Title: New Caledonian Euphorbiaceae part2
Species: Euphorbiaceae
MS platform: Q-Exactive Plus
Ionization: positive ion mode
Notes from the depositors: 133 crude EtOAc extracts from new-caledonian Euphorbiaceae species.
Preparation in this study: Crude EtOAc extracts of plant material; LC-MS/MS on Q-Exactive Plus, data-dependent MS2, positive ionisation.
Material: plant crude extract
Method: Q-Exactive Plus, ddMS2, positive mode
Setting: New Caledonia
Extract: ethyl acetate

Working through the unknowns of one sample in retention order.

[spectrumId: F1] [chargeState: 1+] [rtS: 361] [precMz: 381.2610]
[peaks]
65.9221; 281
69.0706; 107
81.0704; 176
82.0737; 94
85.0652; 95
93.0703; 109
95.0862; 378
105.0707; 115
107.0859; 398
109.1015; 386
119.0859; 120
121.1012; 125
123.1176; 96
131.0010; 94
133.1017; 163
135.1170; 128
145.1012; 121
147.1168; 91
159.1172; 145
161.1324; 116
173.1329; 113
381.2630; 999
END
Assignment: Small ions: 173.1329 C13H17+, 161.1324 C12H17+, 159.1172 C12H15+, 147.1168 C11H15+, 145.1012 C11H13+, 135.1170 C10H15+, 133.1017 C10H13+, 123.1176 C9H15+, 119.0859 C9H11+, 109.1015 C8H13+, 107.0859 C8H11+, 95.0862 C7H11+, 93.0703 C7H9+, 85.0652 C5H9O+, 81.0704 C6H9+. No formula scored well. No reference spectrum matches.

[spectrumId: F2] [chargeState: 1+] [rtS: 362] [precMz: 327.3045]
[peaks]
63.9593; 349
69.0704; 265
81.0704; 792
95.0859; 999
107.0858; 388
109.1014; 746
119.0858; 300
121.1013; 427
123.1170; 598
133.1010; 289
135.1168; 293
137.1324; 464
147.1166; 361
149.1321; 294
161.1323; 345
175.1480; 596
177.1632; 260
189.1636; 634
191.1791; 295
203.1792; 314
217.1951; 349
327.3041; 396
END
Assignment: Small ions: 161.1323 C12H17+, 149.1321 C11H17+, 147.1166 C11H15+, 137.1324 C10H17+, 135.1168 C10H15+, 133.1010 C10H13+, 123.1170 C9H15+, 119.0858 C9H11+, 109.1014 C8H13+, 107.0858 C8H11+, 95.0859 C7H11+, 81.0704 C6H9+, 69.0704 C5H9+. No formula scored well. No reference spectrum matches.

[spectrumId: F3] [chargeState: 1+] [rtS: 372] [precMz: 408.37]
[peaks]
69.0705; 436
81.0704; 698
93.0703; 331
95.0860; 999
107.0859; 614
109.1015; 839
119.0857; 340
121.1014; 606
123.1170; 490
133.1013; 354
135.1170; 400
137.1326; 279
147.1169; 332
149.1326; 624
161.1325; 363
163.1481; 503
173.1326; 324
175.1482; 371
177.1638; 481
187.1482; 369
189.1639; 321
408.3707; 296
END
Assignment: Ion formula probably C30H47+. The selected precursor is its M+1 isotope peak. (p = 0.84)

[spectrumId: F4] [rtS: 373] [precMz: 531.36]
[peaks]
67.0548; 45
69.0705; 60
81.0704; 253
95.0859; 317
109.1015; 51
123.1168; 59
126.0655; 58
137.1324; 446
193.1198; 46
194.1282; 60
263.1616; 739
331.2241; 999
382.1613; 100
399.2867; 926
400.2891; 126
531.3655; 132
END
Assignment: Small ions: 137.1324 C10H17+, 123.1168 C9H15+, 109.1015 C8H13+, 95.0859 C7H11+, 81.0704 C6H9+, 69.0705 C5H9+. No formula scored well. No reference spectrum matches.

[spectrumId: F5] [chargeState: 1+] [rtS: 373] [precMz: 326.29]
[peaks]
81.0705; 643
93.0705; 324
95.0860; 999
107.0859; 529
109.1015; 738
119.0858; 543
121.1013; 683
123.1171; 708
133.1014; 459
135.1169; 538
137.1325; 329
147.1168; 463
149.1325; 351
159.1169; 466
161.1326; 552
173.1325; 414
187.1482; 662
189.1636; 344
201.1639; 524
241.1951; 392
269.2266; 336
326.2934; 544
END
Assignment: Small ions: 123.1171 C9H15+, 119.0858 C9H11+, 109.1015 C8H13+, 107.0859 C8H11+, 95.0860 C7H11+, 93.0705 C7H9+, 81.0705 C6H9+. No formula scored well. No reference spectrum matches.

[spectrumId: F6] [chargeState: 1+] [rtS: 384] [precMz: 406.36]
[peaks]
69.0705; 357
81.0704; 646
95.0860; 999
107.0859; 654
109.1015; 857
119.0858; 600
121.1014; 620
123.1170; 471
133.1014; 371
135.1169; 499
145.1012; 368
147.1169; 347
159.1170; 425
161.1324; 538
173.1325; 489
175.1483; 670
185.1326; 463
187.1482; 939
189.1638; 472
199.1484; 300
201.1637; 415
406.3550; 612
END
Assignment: Small ions: 173.1325 C13H17+, 161.1324 C12H17+, 159.1170 C12H15+, 147.1169 C11H15+, 145.1012 C11H13+, 135.1169 C10H15+, 133.1014 C10H13+, 123.1170 C9H15+, 119.0858 C9H11+, 109.1015 C8H13+, 107.0859 C8H11+, 95.0860 C7H11+, 81.0704 C6H9+, 69.0705 C5H9+. No formula scored well. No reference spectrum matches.

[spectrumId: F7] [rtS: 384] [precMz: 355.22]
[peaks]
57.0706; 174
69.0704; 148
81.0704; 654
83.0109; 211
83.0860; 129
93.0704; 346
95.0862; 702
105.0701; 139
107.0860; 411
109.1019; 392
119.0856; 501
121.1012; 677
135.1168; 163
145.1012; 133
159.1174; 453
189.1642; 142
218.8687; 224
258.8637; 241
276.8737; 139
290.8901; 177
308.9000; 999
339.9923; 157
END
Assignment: Small ions: 159.1174 C12H15+, 145.1012 C11H13+, 135.1168 C10H15+, 119.0856 C9H11+, 109.1019 C8H13+, 107.0860 C8H11+, 105.0701 C8H9+, 95.0862 C7H11+, 93.0704 C7H9+, 83.0860 C6H11+, 81.0704 C6H9+, 69.0704 C5H9+. No formula scored well. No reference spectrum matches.

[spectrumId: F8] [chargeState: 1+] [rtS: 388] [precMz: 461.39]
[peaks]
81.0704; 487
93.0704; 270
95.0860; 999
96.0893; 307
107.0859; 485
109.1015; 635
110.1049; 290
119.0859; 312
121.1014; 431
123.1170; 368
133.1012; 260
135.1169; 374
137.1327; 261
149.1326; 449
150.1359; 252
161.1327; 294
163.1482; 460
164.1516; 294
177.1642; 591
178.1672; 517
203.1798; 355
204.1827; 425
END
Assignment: Small ions: 163.1482 C12H19+, 161.1327 C12H17+, 149.1326 C11H17+, 137.1327 C10H17+, 135.1169 C10H15+, 133.1012 C10H13+, 123.1170 C9H15+, 119.0859 C9H11+, 109.1015 C8H13+, 107.0859 C8H11+, 95.0860 C7H11+, 93.0704 C7H9+, 81.0704 C6H9+. No formula scored well. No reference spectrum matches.
